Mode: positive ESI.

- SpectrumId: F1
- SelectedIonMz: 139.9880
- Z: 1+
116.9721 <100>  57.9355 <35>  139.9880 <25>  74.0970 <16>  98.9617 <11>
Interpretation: Likely inorganic or metal-containing ion. A better scan would help confirm this. (p = 0.78). Eluted at 6.9 min.

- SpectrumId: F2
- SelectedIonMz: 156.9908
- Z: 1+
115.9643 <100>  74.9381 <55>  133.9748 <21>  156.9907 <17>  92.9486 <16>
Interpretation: Likely inorganic or metal-containing ion. (p = 0.80). Eluted at 6.7 min.

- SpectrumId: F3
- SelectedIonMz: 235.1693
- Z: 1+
235.1691 <100>[precursor]  57.0706 <33>[C4H9+ (*C(C)(C)C)]  179.1068 <21>[C11H15O2+ (*c1cc(C=O)cc(C(C)(C)C)c1O)]  123.0440 <2>[C7H7O2+ loss of C8H16]
Interpretation: [M+H]+ of C15H22O2, probably 3,5-Ditert-butyl-4-hydroxybenzaldehyde, CC(C)(C)c1cc(C=O)cc(C(C)(C)C)c1O. (p = 0.88). Eluted at 6.8 min.
Chance of each structure for C15H22O2 [M+H]+: 88% 3,5-Ditert-butyl-4-hydroxybenzaldehyde, CC(C)(C)c1cc(C=O)cc(C(C)(C)C)c1O; 6% 3,5-Di-tert-butylsalicylaldehyde, CC(C)(C)c1cc(C=O)c(O)c(C(C)(C)C)c1; 6% none of these

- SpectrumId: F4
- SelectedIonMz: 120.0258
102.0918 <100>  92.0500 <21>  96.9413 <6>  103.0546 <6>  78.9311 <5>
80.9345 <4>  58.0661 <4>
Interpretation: No confident match or formula. Eluted at 6.6 min.

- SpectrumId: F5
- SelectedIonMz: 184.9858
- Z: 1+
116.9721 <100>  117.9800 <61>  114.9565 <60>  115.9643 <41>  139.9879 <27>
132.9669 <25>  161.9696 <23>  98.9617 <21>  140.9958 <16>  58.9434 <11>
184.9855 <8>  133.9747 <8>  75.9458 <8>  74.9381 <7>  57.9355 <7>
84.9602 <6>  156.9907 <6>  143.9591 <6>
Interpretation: Likely inorganic or metal-containing ion. (p = 0.80). Eluted at 6.7 min.

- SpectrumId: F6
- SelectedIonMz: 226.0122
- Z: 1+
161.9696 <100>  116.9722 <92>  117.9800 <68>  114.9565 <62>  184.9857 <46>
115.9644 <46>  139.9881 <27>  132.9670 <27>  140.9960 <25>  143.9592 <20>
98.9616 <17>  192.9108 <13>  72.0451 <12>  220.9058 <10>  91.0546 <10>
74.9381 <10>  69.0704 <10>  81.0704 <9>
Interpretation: Likely inorganic or metal-containing ion. (p = 0.80). Eluted at 6.7 min.

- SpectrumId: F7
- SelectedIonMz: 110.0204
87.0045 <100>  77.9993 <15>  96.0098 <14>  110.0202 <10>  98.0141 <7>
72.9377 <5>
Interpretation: Reads as magnesium adduct ion (MgC2H4N3O+). A better scan would help confirm this. (p = 0.90). Eluted at 6.9 min.

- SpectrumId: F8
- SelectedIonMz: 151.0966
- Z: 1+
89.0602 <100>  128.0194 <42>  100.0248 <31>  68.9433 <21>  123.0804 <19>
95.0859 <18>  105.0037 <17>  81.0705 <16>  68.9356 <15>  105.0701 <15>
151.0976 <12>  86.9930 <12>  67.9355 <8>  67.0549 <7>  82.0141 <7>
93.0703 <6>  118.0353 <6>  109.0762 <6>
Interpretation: [M+H]+ of C6H14O4, probably Triethylene glycol, OCCOCCOCCO. Eluted at 6.6 min.

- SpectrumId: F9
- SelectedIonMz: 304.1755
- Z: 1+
113.0600 <100>[C6H9O2+ (*CCOC(=O)C(=C)C)]  91.0548 <13>[C7H7+]  69.0341 <8>[C4H5O+ (*C(=O)C(=C)C)]  69.8818 <6>  226.8931 <6>
69.8861 <5>  208.8834 <5>
Interpretation: [M+NH4]+ of C14H22O6, probably C=C(C)C(=O)OCCOCCOCCOC(=O)C(=C)C. (p = 0.73). Eluted at 6.9 min.
Chance of each structure for C14H22O6 [M+NH4]+: 73% C=C(C)C(=O)OCCOCCOCCOC(=O)C(=C)C; 27% none of these

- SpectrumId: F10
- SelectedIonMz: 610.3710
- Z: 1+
184.0734 <100>[C5H15NO4P+]  86.0969 <34>[C5H12N+]  125.0000 <23>[C2H6O4P+]  610.3713 <10>[precursor]  60.0815 <7>[C3H10N+]
Interpretation: Tentatively the lipid PC 21:1;O2 (C29H56NO10P, [M+H]+). (p = 0.97). Eluted at 6.7 min.

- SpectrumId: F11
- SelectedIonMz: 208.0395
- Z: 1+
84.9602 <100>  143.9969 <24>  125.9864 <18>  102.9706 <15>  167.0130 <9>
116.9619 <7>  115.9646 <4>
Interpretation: Reads as calcium adduct ion (CaC7H10N3O2+). (p = 0.80). Eluted at 6.6 min.

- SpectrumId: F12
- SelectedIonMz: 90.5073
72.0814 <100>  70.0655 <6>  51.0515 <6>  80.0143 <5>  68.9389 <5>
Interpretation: Not annotated. Eluted at 6.8 min.

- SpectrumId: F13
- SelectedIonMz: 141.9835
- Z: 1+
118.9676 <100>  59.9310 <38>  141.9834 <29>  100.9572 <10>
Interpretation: Likely inorganic or metal-containing ion. A better scan would help confirm this. (p = 0.66). Eluted at 6.8 min.

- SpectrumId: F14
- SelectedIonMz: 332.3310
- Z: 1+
332.3307 <100>[precursor]  91.0547 <86>[C7H7+]  58.0659 <27>[C3H8N+]  240.2684 <23>[C16H34N+ loss of C7H8]
Interpretation: [M]+ of C23H42N; a weak lead is Benzyl-dimethyl-tetradecylammonium, CCCCCCCCCCCCCC[N+](C)(C)Cc1ccccc1 or something close to it. Class: Benzene and substituted derivatives. (p = 0.66). Eluted at 6.8 min.
Chance of each structure for C23H42N [M]+: 66% Benzyl-dimethyl-tetradecylammonium, CCCCCCCCCCCCCC[N+](C)(C)Cc1ccccc1; 34% none of these

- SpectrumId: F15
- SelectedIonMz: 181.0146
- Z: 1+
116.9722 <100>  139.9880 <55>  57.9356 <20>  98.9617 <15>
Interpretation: Likely inorganic or metal-containing ion. (p = 0.80). Eluted at 6.8 min.

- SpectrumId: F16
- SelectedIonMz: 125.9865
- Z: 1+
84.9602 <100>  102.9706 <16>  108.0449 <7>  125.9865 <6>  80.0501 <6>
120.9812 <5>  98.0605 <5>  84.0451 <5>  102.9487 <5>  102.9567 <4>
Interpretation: Reads as calcium adduct ion (CaC3H4NO2+). (p = 0.65). Eluted at 6.7 min.

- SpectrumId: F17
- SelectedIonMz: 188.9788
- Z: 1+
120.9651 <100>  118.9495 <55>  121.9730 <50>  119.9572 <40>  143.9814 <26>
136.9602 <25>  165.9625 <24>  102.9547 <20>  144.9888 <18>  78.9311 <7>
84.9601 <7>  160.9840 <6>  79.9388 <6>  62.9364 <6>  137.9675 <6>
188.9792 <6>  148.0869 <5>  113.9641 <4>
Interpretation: Likely inorganic or metal-containing ion. (p = 0.80). Eluted at 6.7 min.

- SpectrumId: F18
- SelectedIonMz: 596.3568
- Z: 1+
184.0734 <100>[C5H15NO4P+]  86.0969 <37>[C5H12N+]  125.0000 <24>[C2H6O4P+]  596.3557 <11>[precursor]  60.0815 <8>[C3H10N+]
Interpretation: Likely the lipid PC 20:1;O2 (C28H54NO10P, [M+H]+). (p = 0.78). Eluted at 6.7 min.

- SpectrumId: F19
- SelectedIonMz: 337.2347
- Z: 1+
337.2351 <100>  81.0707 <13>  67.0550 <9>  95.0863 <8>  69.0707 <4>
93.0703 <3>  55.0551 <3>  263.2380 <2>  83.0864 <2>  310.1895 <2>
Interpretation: Ranked ion formulas (unconfirmed): C18H34NaO4+ (93% of fragment height). Fragments with one fitting formula: 95.0863 C7H11+, 93.0703 C7H9+, 83.0864 C6H11+, 81.0707 C6H9+, 69.0707 C5H9+, 67.0550 C5H7+, 55.0551 C4H7+. Eluted at 6.6 min.

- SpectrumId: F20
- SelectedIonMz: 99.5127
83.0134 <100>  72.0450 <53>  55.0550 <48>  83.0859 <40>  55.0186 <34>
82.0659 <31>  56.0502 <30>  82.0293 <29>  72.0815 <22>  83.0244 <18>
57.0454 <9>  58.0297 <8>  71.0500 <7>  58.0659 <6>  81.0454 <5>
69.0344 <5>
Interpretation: Unassigned. Eluted at 6.8 min.

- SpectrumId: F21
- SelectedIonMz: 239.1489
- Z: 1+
179.1431 <100>  89.0602 <61>[C4H9O2+ loss of C6H14O4]  133.0860 <25>[C6H13O3+ loss of C4H10O3]  95.0858 <13>[C7H11+ loss of C3H12O6]  123.0806 <13>[C8H11O+ loss of C2H12O5]
57.0707 <11>[C4H9+ loss of C6H14O6]  192.9098 <9>  109.0651 <8>[C7H9O+ loss of C3H14O5]  81.0704 <8>[C6H9+ loss of C4H14O6]  193.1590 <7>
210.9210 <7>  71.0862 <7>[C5H11+ loss of C5H12O6]  109.1013 <6>[C8H13+ loss of C2H10O6]  177.1120 <5>[C8H17O4+ loss of C2H6O2]  67.0549 <5>[C5H7+ loss of C5H16O6]
Interpretation: Composition C10H23O6+; not identified further. (p = 0.94). Eluted at 6.6 min.

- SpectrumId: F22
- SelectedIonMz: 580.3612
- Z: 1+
184.0733 <100>[C5H15NO4P+]  86.0969 <39>[C5H12N+]  125.0000 <24>[C2H6O4P+]  580.3599 <13>[precursor]  60.0815 <6>[C3H10N+]
98.9845 <5>[H4O4P+]  104.1072 <5>[C5H14NO+]
Interpretation: C28H55NO9P+; most likely C28H54NO9P as [M+H]+. No structure assigned. Class: Glycerophospholipids. (p = 0.94). Eluted at 6.9 min.

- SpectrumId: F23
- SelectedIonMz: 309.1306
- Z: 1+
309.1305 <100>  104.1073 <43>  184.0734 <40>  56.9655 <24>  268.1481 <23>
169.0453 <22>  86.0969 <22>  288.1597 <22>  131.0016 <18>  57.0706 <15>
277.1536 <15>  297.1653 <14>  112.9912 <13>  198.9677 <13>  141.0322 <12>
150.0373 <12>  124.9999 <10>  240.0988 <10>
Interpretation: Fragments with one fitting formula: 104.1073 C5H14NO+, 86.0969 C5H12N+, 57.0706 C4H9+. Eluted at 6.6 min.

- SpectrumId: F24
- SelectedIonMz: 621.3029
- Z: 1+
98.9846 <100>[H4O4P+]  361.2731 <98>[C23H37O3+]  91.0546 <65>[C7H7+]  67.0550 <45>[C5H7+]  81.0702 <38>[C6H9+]
133.1010 <37>[C10H13+]  105.0704 <36>[C8H9+]  95.0861 <36>[C7H11+]  269.2274 <35>[C20H29+]  93.0701 <35>[C7H9+]
119.0856 <34>[C9H11+]  155.0103 <34>[C3H8O5P+]  287.2369 <32>[C20H31O+]  79.0548 <31>[C6H7+]  131.0854 <22>[C10H11+]
121.1016 <21>[C9H13+]  55.0550 <19>[C4H7+]  184.0734 <19>[C9H12O4+•]
Interpretation: Tentatively the lipid LPI 20:4 (C29H49O12P, [M+H]+). (p = 0.54). Eluted at 6.8 min.

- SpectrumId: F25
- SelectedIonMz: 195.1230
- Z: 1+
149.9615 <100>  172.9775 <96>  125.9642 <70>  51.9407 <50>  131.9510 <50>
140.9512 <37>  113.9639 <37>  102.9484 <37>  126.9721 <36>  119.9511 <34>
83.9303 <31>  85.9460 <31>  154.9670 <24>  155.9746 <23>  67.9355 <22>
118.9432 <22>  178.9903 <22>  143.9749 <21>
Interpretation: Likely inorganic or metal-containing ion. (p = 0.80). Eluted at 6.8 min.

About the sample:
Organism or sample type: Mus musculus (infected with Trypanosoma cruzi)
Instrument: Q Exactive
Sample metadata: treatment: vehicle; extract: methanol (100%); health: acute Chagas disease; material: blood plasma; latitude and longitude as deposited: 35.19 N, 97.44 W; method: polar C18, positive mode, Q Exactive
Study: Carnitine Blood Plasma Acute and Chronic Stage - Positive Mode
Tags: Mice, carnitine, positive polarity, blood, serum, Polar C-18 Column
